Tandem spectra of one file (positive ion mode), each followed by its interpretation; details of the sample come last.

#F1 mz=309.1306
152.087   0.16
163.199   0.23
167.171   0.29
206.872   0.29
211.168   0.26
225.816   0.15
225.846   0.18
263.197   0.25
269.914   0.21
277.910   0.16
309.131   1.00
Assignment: The ion is C14H22NaO6+. This ion alone may not settle the call. Much of the strong signal is not assigned to this ion. RT 5.7 min.

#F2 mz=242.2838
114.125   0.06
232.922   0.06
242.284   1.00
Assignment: Best ion formula, uncertain: C16H36N+. A better scan would help confirm this. RT 5.9 min.

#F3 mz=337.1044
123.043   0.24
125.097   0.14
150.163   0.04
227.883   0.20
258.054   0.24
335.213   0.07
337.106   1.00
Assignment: [M+Na]+ of C18H18O5, probably Diethylene glycol dibenzoate, O=C(OCCOCCOC(=O)c1ccccc1)c1ccccc1. This ion alone may not settle the call. RT 6.5 min.
Annotated peaks: m/z 125.097 C8H13O+ | m/z 337.106 C18H18NaO5+ (precursor)

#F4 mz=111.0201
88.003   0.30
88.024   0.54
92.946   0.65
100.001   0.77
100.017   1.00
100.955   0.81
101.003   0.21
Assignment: Best ion formula, uncertain: C2H8O3P+. A better scan would help confirm this. Much of the strong signal is not assigned to this ion. RT 7.8 min.

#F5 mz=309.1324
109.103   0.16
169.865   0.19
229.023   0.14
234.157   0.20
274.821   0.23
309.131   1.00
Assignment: Best ion formula, uncertain: C14H22NaO6+. This ion alone may not settle the call. RT 7.9 min.

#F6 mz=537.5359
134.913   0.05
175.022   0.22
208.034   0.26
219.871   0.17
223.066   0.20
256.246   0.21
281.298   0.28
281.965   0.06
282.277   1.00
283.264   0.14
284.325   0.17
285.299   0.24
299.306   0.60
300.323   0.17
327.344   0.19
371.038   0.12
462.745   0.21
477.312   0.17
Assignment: Candidate ion formulas, none certain: C34H69N2O2+ (score 0.21, explains 37%). RT 8.9 min.

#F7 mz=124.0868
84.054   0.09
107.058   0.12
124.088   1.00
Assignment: The ion is C6H10N3+. A better scan would help confirm this. RT 9.1 min.

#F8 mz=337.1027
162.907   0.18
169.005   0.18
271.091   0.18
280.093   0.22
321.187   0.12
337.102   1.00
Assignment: Best ion formula, uncertain: C18H18NaO5+. This ion alone may not settle the call. RT 9.3 min.

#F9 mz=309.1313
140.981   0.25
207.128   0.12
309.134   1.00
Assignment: Likely formula C14H22O6 ([M+Na]+, ion C14H22NaO6+). This ion alone may not settle the call. RT 9.5 min.

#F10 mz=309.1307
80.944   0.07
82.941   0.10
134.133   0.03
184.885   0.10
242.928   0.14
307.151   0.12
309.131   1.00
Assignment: The ion is C14H22NaO6+. This ion alone may not settle the call. RT 9.6 min.

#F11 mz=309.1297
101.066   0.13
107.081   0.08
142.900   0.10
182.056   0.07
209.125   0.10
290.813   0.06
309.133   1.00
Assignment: The ion is C14H22NaO6+. This ion alone may not settle the call. RT 9.7 min.

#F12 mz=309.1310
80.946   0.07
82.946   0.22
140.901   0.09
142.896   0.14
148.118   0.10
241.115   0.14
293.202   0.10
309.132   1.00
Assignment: The ion is C14H22NaO6+. This ion alone may not settle the call. RT 9.7 min.

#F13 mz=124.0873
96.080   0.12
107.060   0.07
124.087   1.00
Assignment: Best ion formula, uncertain: C6H10N3+. A better scan would help confirm this. RT 9.7 min.

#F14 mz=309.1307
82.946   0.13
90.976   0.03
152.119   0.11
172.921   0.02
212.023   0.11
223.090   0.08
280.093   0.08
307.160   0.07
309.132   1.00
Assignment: Best ion formula, uncertain: C14H22NaO6+. This ion alone may not settle the call. RT 9.9 min.

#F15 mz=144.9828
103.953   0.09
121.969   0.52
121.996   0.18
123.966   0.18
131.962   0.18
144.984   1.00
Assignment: Best ion formula, uncertain: C5H2N2NaS+. A better scan would help confirm this. Much of the strong signal is not assigned to this ion. RT 9.9 min.

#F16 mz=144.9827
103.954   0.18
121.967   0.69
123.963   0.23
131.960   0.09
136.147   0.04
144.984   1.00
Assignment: Best ion formula, uncertain: C5H2N2NaS+. A better scan would help confirm this. RT 9.9 min.

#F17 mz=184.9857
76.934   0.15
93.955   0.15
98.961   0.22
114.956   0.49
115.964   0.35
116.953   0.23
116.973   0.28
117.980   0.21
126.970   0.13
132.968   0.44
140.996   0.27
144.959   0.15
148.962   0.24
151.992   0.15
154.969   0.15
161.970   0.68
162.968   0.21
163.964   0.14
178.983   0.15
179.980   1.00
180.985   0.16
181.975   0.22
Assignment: Reads as inorganic or metal-containing ion. RT 10.0 min.

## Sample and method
Acquired on: maXis
Sample: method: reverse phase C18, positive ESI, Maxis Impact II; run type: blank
Dataset: Lululemon clothes study
Keywords: clothes, beauty
